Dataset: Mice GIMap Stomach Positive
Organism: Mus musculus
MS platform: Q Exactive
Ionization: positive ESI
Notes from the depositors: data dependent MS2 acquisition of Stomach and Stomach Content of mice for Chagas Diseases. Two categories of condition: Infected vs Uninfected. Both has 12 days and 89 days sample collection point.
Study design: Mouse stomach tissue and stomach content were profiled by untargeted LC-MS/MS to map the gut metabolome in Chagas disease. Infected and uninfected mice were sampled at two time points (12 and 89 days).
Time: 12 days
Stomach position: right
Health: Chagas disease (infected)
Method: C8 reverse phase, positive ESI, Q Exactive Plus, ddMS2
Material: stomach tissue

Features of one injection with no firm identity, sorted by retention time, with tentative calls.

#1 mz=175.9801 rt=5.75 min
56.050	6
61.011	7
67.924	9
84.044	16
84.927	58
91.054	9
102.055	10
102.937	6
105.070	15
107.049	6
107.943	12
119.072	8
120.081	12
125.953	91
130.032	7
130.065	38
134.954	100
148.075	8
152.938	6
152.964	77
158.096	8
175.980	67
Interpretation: Reads as inorganic or metal-containing ion. Confidence 0.80.

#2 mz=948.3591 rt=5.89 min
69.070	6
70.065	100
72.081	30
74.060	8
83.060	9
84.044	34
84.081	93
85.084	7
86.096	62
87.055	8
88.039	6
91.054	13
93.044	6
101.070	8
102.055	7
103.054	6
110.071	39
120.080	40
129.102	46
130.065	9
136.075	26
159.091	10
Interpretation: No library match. Formula: undetermined. Fragments with one fitting formula: 159.091 C10H11N2+, 136.075 C8H10NO+, 130.065 C9H8N+, 129.102 C6H13N2O+, 120.080 C8H10N+, 110.071 C5H8N3+, 103.054 C8H7+, 102.055 C4H8NO2+, 101.070 C4H9N2O+, 93.044 C5H5N2+, 91.054 C7H7+, 88.039 C3H6NO2+, 87.055 C3H7N2O+, 86.096 C5H12N+, 84.081 C5H10N+, 84.044 C4H6NO+, 83.060 C4H7N2+, 74.060 C3H8NO+, 72.081 C4H10N+, 70.065 C4H8N+, 69.070 C5H9+. Often a marker: 136.075 (tyrosine immonium), 120.080 (phenylalanine immonium), 110.071 (histidine immonium); isomers are possible.

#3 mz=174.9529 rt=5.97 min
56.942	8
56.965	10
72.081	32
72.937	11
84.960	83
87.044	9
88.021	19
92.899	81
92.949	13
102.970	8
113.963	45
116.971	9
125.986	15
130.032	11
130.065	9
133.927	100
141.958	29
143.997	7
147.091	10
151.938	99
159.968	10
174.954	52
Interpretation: Reads as inorganic or metal-containing ion. Confidence 0.80.

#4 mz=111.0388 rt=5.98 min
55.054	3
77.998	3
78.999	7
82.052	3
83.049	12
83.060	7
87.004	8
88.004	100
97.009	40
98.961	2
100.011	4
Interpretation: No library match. Formula: undetermined.

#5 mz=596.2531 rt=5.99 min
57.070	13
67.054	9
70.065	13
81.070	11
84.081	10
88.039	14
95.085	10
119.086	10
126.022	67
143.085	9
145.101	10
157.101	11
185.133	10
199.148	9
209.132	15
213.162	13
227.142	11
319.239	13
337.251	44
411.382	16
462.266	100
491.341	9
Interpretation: Best ion formula, uncertain: C26H46NO10S2+. Likely class: Steroids and steroid derivatives. Confidence 0.82.
Assigned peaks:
- 57.070 = C4H9+
- 67.054 = C5H7+
- 70.065 = C4H8N+
- 81.070 = C6H9+
- 84.081 = C5H10N+
- 88.039 = C3H6NO2+
- 95.085 = C7H11+
- 119.086 = C9H11+
- 126.022 = C2H8NO3S+
- 143.085 = C11H11+
- 145.101 = C11H13+
- 157.101 = C12H13+
- 185.133 = C14H17+
- 199.148 = C15H19+
- 209.132 = C16H17+
- 213.162 = C16H21+
- 227.142 = C16H19O+
- 337.251 = C24H33O+

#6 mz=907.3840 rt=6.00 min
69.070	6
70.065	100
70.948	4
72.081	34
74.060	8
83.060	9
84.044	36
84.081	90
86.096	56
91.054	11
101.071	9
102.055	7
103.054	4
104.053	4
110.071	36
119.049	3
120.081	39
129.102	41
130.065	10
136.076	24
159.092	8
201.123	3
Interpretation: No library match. Formula: undetermined. Fragments with one fitting formula: 159.092 C10H11N2+, 136.076 C8H10NO+, 130.065 C9H8N+, 129.102 C6H13N2O+, 120.081 C8H10N+, 110.071 C5H8N3+, 102.055 C4H8NO2+, 101.071 C4H9N2O+, 91.054 C7H7+, 86.096 C5H12N+, 84.081 C5H10N+, 84.044 C4H6NO+, 83.060 C4H7N2+, 74.060 C3H8NO+, 72.081 C4H10N+, 70.065 C4H8N+, 69.070 C5H9+. Often a marker: 136.076 (tyrosine immonium), 120.081 (phenylalanine immonium), 110.071 (histidine immonium); isomers are possible.

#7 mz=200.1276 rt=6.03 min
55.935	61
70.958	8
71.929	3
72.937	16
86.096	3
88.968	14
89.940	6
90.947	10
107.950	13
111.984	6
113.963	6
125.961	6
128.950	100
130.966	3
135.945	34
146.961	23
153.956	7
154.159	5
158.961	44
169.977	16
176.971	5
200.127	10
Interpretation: The ion is C10H18NO3+. This ion alone may not settle the call. Much of the strong signal is not assigned to this ion.

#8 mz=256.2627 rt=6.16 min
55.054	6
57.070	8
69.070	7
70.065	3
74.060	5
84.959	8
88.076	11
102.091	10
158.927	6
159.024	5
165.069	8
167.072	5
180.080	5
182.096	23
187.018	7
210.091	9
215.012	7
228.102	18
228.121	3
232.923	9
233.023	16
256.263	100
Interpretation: Best ion formula, uncertain: C16H34NO+. This spectrum alone may not be enough to confirm it.

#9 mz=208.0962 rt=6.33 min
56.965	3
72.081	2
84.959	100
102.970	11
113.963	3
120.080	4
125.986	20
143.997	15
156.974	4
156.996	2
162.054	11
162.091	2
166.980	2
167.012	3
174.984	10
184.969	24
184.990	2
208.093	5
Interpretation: The ion is C11H14NO3+. This scan alone may not settle the call. Much of the strong signal is not assigned to this ion.

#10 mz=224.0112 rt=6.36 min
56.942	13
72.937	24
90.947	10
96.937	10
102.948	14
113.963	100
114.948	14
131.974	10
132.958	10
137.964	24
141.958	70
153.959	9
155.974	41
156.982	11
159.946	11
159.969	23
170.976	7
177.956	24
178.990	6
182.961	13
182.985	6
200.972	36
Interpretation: Reads as inorganic or metal-containing ion. Confidence 0.80.

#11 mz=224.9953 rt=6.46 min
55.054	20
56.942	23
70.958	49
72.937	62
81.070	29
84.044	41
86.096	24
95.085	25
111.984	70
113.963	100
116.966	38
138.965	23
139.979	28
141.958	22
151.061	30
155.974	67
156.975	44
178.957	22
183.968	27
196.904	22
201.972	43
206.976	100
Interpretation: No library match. Formula: undetermined.

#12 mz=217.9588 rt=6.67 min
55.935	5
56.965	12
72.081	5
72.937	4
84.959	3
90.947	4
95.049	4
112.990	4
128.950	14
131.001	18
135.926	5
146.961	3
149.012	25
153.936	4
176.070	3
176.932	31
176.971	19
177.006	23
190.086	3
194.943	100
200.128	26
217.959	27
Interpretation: Reads as salt cluster ion (C4H7NO3NaK2+). Confidence 0.97.

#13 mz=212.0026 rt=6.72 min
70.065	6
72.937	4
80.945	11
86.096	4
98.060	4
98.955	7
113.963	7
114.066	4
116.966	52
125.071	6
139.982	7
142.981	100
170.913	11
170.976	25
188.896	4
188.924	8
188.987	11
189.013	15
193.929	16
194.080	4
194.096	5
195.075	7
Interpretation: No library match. Formula: undetermined.

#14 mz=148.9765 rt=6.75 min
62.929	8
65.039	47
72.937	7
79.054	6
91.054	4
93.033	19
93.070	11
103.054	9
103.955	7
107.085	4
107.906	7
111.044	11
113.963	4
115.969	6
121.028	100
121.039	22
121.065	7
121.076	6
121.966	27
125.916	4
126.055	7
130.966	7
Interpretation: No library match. Formula: undetermined. Mass differences fit HCN to 121.966.

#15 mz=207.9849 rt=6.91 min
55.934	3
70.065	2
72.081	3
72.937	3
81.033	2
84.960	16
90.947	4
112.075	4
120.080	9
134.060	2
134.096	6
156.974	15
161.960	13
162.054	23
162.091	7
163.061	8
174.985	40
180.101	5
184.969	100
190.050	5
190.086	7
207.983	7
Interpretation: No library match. Formula: undetermined.

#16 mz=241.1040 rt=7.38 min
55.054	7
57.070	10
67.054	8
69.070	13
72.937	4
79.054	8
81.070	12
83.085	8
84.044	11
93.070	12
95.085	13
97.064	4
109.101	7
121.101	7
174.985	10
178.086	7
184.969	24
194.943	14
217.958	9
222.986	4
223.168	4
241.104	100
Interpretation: Best ion formula, uncertain: C10H18NaO5+. This scan alone may not settle the call. Confidence 0.69.
Assigned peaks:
- 55.054 = C4H7+
- 57.070 = C4H9+
- 67.054 = C5H7+
- 69.070 = C5H9+
- 79.054 = C6H7+
- 81.070 = C6H9+
- 83.085 = C6H11+
- 93.070 = C7H9+
- 95.085 = C7H11+
- 97.064 = C6H9O+
- 109.101 = C8H13+
- 121.101 = C9H13+
- 241.104 = C10H18NaO5+ precursor
